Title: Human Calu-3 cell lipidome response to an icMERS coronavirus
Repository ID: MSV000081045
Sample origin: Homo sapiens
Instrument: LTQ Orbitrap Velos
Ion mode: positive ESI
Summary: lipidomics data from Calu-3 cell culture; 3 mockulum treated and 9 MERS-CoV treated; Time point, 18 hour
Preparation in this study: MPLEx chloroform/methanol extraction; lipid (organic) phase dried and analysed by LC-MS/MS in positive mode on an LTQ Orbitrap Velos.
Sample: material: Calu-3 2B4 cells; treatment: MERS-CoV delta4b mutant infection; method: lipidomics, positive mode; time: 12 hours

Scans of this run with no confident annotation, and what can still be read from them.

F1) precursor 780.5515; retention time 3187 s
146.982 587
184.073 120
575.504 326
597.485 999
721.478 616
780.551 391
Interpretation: Likely formula C42H80NO8P ([M+Na]+, ion C42H80NNaO8P+). Likely class: Glycerophospholipids. Estimated probability 0.83.
Annotated peaks: 780.551 C42H80NNaO8P+ precursor | 721.478 C39H71NaO8P+ (C3H9N lost) | 575.504 C37H67O4+ | 146.982 C2H5NaO4P+

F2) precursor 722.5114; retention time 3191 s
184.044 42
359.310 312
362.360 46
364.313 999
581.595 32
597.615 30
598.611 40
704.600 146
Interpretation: Ion formula C41H73NO7P+; adduct and structure open. Likely class: Glycerophospholipids. This scan alone may not settle the call. Estimated probability 0.98.

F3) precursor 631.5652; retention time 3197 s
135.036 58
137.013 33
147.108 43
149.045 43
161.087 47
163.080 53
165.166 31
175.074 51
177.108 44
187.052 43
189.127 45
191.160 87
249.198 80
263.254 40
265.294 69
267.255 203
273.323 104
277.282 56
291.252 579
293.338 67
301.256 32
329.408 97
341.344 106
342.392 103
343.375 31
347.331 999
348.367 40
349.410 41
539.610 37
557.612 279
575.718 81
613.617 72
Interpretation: Best ion formula, uncertain: C41H75O4+. Estimated probability 0.89.
Annotated peaks: 347.331 C24H43O+ | 291.252 C16H35O4+ | 189.127 C13H17O+

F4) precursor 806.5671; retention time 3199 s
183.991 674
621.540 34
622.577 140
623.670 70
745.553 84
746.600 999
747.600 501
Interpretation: Best ion formula, uncertain: C46H81NO8P+. This scan alone may not settle the call.

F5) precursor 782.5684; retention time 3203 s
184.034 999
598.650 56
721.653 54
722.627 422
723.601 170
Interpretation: Best ion formula, uncertain: C44H81NO8P+. This scan alone may not settle the call.

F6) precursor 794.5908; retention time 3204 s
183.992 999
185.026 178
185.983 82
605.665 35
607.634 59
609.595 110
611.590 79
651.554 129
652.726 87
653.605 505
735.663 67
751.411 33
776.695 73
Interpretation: Best ion formula, uncertain: C42H85NO10P+.
Annotated peaks: 651.554 C40H75O6+ (C2H10NO4P lost) | 183.992 C7H5O4P+•

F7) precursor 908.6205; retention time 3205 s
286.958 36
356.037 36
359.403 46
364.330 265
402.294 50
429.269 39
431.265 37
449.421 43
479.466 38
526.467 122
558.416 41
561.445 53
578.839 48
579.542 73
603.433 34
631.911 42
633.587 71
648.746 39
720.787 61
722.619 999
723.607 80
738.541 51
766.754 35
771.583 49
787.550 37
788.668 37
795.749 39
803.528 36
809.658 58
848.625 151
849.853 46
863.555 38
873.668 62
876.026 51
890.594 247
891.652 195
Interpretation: Best ion formula, uncertain: C47H91NO13P+. This scan alone may not settle the call. Estimated probability 0.79.
Annotated peaks: 723.607 C44H84O5P+ (C3H7NO8 lost) | 722.619 C44H85NO4P+ (C3H6O9 lost)

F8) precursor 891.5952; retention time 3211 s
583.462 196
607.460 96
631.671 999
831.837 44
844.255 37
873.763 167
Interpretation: Best ion formula, uncertain: C47H88O13P+. This ion alone may not settle the call.

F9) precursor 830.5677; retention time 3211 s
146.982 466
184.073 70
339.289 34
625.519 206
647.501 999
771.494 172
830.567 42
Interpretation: Likely formula C46H82NO8P ([M+Na]+, ion C46H82NNaO8P+). Likely class: Glycerophospholipids. Estimated probability 0.78.
Annotated peaks: 830.567 C46H82NNaO8P+ precursor | 771.494 C43H73NaO8P+ (C3H9N lost) | 146.982 C2H5NaO4P+

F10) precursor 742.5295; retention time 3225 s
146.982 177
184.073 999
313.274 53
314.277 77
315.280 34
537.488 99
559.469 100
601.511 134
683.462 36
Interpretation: Best ion formula, uncertain: C41H75NO8P+. The selected precursor is its M+2 isotope peak. Estimated probability 0.58.

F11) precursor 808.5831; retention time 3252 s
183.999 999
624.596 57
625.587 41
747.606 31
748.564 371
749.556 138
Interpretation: Best ion formula, uncertain: C46H83NO8P+. This scan alone may not settle the call.

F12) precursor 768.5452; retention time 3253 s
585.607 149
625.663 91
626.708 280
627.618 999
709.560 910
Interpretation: Best ion formula, uncertain: C43H77NO8P+. The selected precursor is its M+2 isotope peak.

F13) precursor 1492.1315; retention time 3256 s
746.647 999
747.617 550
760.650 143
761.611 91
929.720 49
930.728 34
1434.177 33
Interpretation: Best ion formula, uncertain: C82H161N2O16P2+. This ion alone may not settle the call. Some main peaks are unassigned, so the spectrum may be mixed.

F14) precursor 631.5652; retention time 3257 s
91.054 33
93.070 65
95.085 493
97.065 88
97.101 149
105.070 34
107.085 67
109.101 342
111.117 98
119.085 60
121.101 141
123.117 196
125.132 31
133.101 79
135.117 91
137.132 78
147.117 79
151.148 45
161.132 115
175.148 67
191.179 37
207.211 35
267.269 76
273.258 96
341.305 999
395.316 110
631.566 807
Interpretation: Likely formula C41H76O5 ([M+H-H2O]+, ion C41H75O4+). Likely class: Glycerolipids. Estimated probability 0.91.
Annotated peaks: 631.566 C41H75O4+ precursor | 395.316 C24H43O4+ | 341.305 C21H41O3+ | 273.258 C20H33+ | 267.269 C18H35O+ | 175.148 C13H19+ | 161.132 C12H17+ | 151.148 C11H19+ | 147.117 C11H15+ | 137.132 C10H17+ | 135.117 C10H15+ | 133.101 C10H13+ | 123.117 C9H15+ | 121.101 C9H13+ | 119.085 C9H11+ | 111.117 C8H15+ | 109.101 C8H13+ | 107.085 C8H11+ | 97.101 C7H13+ | 97.065 C6H9O+ | 95.085 C7H11+ | 93.070 C7H9+

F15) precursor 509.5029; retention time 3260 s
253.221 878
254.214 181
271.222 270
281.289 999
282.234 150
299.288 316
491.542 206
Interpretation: Ion formula C32H65N2O2+; adduct and structure open. This scan alone may not settle the call. Some main peaks are unassigned, so the spectrum may be mixed.

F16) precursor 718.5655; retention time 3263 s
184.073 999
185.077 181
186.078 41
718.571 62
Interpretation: Formula: undetermined. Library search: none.
